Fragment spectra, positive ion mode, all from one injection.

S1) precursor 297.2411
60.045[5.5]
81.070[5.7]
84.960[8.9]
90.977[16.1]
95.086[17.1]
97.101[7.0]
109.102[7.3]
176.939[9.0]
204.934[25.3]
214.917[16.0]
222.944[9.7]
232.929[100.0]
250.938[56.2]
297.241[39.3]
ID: Reads as inorganic or metal-containing ion. RT 498 s.

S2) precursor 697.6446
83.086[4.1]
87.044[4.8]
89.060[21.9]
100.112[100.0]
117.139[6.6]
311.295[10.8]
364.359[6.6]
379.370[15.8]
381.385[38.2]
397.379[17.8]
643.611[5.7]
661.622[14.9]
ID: Ion C42H85N2O5+, likely [M+H]+ of C42H84N2O5; structure open. RT 495 s.
Candidates for C42H84N2O5 [M+H]+, with the chance of each: CCCCCCC(O)CCCCCCCCCCC(=O)NCCCCCCNC(=O)CCCCCCCCCCC(O)CCCCCCO (in silico) (0.16) | other (0.84)
Peak assignments: 83.086 = C6H11+ | 87.044 = C4H7O2+ | 100.112 = C6H14N+ | 117.139 = C6H17N2+ | 311.295 = C20H39O2+ | 364.359 = C24H46NO+ | 379.370 = C24H47N2O+ | 381.385 = C24H49N2O+ | 397.379 = C24H49N2O2+ | 643.611 = C42H79N2O2+ | 661.622 = C42H81N2O3+

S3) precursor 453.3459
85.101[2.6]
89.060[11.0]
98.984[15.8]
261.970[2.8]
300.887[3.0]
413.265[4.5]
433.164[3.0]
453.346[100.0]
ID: By mass alone: 89.060 C4H9O2+, 85.101 C6H13+. Commonly read as 89.060 (polyethylene glycol unit), though other structures fit. RT 495 s.

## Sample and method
Mass spectrometer: Q Exactive
Study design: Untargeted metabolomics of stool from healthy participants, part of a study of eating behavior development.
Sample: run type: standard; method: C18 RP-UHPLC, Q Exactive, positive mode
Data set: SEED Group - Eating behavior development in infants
